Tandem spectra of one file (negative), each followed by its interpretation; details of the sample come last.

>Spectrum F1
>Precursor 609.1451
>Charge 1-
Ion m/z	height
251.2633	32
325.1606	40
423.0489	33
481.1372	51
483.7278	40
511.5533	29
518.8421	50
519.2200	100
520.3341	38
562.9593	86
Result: Ion formula probably C27H29O16-. Much of the strong signal is not assigned to this ion. tR 45.4 min. Energy setting: 35.

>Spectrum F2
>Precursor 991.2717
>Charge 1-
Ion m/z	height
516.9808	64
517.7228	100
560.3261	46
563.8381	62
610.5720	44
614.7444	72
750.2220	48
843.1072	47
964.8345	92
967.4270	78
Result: Ion formula probably C45H51O25-. This scan alone may not settle the call. Much of the strong signal is not assigned to this ion. tR 45.8 min. Energy setting: 35.

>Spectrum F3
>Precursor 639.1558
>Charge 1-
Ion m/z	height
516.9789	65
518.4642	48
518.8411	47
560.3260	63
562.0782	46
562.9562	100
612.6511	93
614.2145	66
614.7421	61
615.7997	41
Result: Ion formula probably C28H31O17-. Much of the strong signal is not assigned to this ion. tR 46.1 min. Energy setting: 35.

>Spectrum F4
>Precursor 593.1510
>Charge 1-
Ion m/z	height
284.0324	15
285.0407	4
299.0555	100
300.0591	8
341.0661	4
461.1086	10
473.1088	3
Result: [M-H]- of C27H30O15; probably 3'-Methoxyapiin, COc1cc(-c2cc(=O)c3c(O)cc(OC4OC(CO)C(O)C(O)C4OC4OCC(O)(CO)C4O)cc3o2)ccc1O or a near isomer. tR 46.1 min. Energy setting: 35.
Assigned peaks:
284.0324 = C15H8O6-•
285.0407 = C15H9O6-
299.0555 = C16H11O6-
341.0661 = C18H13O7-
461.1086 = C22H21O11-

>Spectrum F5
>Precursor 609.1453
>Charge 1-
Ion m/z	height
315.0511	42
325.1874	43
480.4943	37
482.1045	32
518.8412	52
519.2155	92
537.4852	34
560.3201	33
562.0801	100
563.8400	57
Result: Ion formula C27H29O16-; adduct and structure open. Much of the strong signal is not assigned to this ion. tR 46.3 min. Energy setting: 35.

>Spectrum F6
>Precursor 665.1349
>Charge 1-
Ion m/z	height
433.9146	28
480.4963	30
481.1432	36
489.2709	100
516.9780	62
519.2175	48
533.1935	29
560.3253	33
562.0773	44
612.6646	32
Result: Ion formula probably C29H29O18-. Much of the strong signal is not assigned to this ion. tR 46.6 min. Energy setting: 35.

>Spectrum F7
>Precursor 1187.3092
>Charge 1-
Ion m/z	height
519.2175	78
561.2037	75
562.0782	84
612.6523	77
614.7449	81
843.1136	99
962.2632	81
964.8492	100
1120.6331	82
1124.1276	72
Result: Ion formula probably C54H59O30-. Much of the strong signal is not assigned to this ion. tR 46.7 min. Energy setting: 35.

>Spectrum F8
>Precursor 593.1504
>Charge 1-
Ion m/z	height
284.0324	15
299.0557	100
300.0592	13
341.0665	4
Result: [M-H]- of C27H30O15; probably 3'-Methoxyapiin, COc1cc(-c2cc(=O)c3c(O)cc(OC4OC(CO)C(O)C(O)C4OC4OCC(O)(CO)C4O)cc3o2)ccc1O or a near isomer. tR 46.8 min. Energy setting: 35.
Assigned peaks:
284.0324 = C15H8O6-•
299.0557 = C16H11O6-
341.0665 = C18H13O7-

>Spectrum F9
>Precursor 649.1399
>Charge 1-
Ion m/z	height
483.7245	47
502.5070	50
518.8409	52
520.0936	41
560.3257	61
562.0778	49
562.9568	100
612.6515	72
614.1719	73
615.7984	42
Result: Ion formula probably C29H29O17-. Much of the strong signal is not assigned to this ion. tR 46.9 min. Energy setting: 35.

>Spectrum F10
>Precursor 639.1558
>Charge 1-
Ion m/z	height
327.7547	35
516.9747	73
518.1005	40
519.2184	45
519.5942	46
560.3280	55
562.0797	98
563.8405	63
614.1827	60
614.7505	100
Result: Ion formula probably C28H31O17-. Much of the strong signal is not assigned to this ion. tR 46.9 min. Energy setting: 35.

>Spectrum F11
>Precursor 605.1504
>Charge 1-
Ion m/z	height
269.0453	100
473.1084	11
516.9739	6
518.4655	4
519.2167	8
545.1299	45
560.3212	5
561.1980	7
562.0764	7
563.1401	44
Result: Ion formula C28H29O15-; adduct and structure open. This scan alone may not settle the call. tR 47.1 min. Energy setting: 35.
Assigned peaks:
269.0453 = C15H9O5-
473.1084 = C23H21O11-
545.1299 = C26H25O13- (C2H4O2 lost)
563.1401 = C26H27O14- (C2H2O lost)

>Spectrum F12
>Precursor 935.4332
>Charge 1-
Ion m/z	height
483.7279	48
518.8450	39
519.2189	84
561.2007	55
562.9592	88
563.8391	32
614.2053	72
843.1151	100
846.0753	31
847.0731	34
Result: Ion formula C40H71O24-; adduct and structure open. Another ion of the same compound would help confirm this. Much of the strong signal is not assigned to this ion. tR 47.5 min. Energy setting: 35.

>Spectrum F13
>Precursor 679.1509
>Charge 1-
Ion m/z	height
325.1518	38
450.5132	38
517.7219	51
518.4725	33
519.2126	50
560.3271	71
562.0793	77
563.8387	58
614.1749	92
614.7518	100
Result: Ion formula probably C30H31O18-. Much of the strong signal is not assigned to this ion. tR 48.3 min. Energy setting: 35.

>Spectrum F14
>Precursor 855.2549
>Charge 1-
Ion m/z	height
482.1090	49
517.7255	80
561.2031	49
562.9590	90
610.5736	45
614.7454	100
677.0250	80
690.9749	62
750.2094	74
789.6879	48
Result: Ion formula probably C38H47O22-. Much of the strong signal is not assigned to this ion. tR 48.8 min. Energy setting: 35.

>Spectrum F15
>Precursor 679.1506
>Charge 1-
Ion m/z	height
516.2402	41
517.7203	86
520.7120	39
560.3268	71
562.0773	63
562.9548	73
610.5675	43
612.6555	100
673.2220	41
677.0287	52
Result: Ion formula probably C30H31O18-. Much of the strong signal is not assigned to this ion. tR 49.9 min. Energy setting: 35.

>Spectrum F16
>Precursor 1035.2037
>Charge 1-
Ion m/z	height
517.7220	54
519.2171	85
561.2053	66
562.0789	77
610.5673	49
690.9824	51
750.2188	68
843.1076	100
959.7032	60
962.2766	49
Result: Ion formula probably C48H43O26-. Much of the strong signal is not assigned to this ion. tR 50.3 min. Energy setting: 35.

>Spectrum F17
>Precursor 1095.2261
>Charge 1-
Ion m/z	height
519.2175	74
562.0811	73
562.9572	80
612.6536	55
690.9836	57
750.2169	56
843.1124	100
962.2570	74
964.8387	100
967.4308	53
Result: Ion formula probably C50H47O28-. Much of the strong signal is not assigned to this ion. tR 51.0 min. Energy setting: 35.

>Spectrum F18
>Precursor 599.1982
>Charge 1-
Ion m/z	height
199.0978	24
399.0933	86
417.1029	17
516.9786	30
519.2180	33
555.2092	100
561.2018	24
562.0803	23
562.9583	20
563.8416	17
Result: Ion formula probably C27H35O15-. tR 51.3 min. Energy setting: 35.
Assigned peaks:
199.0978 = C10H15O4-
399.0933 = C17H19O11-
417.1029 = C17H21O12-
555.2092 = C26H35O13- (CO2 lost)

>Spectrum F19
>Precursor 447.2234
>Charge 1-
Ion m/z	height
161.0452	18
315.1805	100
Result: Tentatively CC1(C)C2CCC(COC3OC(COC4OCC(O)(CO)C4O)C(O)C(O)C3O)C1C2 or a related isomer (C21H36O10, [M-H]-). tR 51.6 min. Energy setting: 35.
Assigned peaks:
161.0452 = C6H9O5-
315.1805 = C16H27O6-
Structure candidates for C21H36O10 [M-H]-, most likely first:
CC1(C)C2CCC1(C)C(OC1OC(COC3OCC(O)(CO)C3O)C(O)C(O)C1O)C2: 0.06
CC1(C)C2CCC(COC3OC(COC4OCC(O)(CO)C4O)C(O)C(O)C3O)C1C2: 0.05
Linalyl beta-vicianoside, C=CC(C)(CCC=C(C)C)OC1OC(COC2OCC(O)C(O)C2O)C(O)C(O)C1O: 0.04
not listed: 0.85

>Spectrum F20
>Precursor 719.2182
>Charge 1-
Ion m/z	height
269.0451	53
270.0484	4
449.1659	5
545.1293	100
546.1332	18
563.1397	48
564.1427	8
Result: Ion C34H39O17-, likely [M-H]- of C34H40O17; structure open. tR 52.0 min. Energy setting: 35.
Assigned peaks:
269.0451 = C15H9O5-
449.1659 = C19H29O12-
545.1293 = C26H25O13-
563.1397 = C26H27O14-

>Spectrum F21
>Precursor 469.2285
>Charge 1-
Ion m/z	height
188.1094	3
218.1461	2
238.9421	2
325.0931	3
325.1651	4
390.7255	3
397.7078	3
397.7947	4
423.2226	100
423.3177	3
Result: Ion formula probably C20H37O12-. tR 52.0 min. Energy setting: 35.
Assigned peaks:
325.1651 = C17H25O6-
423.2226 = C19H35O10- (CH2O2 lost)

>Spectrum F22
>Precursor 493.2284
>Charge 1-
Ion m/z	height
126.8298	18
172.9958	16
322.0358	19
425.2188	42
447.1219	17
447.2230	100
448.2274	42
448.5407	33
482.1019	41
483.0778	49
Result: Ion formula probably C22H37O12-. Much of the strong signal is not assigned to this ion. tR 53.0 min. Energy setting: 35.

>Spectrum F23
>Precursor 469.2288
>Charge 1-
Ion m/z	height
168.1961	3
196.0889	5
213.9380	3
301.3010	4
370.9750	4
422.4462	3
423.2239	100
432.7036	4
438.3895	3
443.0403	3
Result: Ion formula probably C20H37O12-. tR 53.5 min. Energy setting: 35.
Assigned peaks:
423.2239 = C19H35O10- (CH2O2 lost)

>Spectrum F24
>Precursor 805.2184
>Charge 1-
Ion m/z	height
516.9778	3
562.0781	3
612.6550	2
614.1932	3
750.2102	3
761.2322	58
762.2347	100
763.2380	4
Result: Ion formula probably C37H41O20-. Much of the strong signal is not assigned to this ion. tR 53.8 min. Energy setting: 35.

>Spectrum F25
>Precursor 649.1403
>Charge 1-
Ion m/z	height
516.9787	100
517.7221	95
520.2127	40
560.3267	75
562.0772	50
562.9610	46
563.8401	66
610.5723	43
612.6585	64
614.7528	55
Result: Ion formula probably C29H29O17-. Much of the strong signal is not assigned to this ion. tR 54.1 min. Energy setting: 35.

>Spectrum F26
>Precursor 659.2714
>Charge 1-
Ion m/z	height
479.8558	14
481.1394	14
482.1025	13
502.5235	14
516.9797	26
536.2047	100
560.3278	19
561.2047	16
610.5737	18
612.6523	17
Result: Tentative formulas, best first: C35H39N4O9- (score 0.08, explains 39%). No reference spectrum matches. tR 54.7 min. Energy setting: 35.

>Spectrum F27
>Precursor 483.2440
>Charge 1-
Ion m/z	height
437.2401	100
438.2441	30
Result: Ion formula probably C21H39O12-. Another ion of the same compound would help confirm this. tR 54.8 min. Energy setting: 35.
Assigned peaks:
437.2401 = C20H37O10- (CH2O2 lost)

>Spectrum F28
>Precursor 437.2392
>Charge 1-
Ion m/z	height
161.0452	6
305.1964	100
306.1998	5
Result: Ion formula probably C20H37O10-. tR 54.9 min. Energy setting: 35.
Assigned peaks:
161.0452 = C6H9O5-
305.1964 = C15H29O6-

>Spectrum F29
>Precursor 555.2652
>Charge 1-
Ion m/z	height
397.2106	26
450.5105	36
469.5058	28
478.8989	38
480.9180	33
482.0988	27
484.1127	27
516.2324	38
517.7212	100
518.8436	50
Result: Ion formula probably C24H43O14-. Much of the strong signal is not assigned to this ion. tR 55.0 min. Energy setting: 35.

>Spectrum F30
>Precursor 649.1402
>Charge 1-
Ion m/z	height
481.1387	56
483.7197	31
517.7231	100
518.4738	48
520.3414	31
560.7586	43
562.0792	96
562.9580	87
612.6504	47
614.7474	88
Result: Ion formula probably C29H29O17-. Much of the strong signal is not assigned to this ion. tR 55.1 min. Energy setting: 35.

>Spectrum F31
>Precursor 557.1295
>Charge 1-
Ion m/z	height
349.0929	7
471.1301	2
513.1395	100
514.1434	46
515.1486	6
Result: Ion C27H25O13-, likely [M-H]- of C27H26O13; structure open. tR 55.2 min. Energy setting: 35.
Assigned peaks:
349.0929 = C17H17O8-
513.1395 = C26H25O11- (CO2 lost)

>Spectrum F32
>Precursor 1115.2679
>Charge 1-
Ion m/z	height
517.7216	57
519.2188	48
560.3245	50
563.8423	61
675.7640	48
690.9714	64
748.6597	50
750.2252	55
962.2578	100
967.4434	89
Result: Ion formula probably C54H51O26-. Much of the strong signal is not assigned to this ion. tR 55.2 min. Energy setting: 35.

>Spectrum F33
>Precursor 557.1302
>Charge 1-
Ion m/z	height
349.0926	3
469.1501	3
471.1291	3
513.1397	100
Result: Ion formula probably C27H25O13-. tR 55.8 min. Energy setting: 35.
Assigned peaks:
513.1397 = C26H25O11- (CO2 lost)

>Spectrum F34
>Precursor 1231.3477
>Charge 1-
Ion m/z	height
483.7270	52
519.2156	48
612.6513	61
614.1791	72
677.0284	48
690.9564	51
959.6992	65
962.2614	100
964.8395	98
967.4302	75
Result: Ion formula probably C60H63O28-. Another ion of the same compound would help confirm this. Much of the strong signal is not assigned to this ion. tR 55.9 min. Energy setting: 35.

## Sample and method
Listed for the study as a whole: Petroselinum crispum, blank sample
MS platform: LTQ-FT (Thermo Fisher Scientific)
Sample metadata: organism: Petroselinum crispum; treatment: cultivation shelf grown; tissue: shoot
Dataset: LC-MS analysis of parsley
Repository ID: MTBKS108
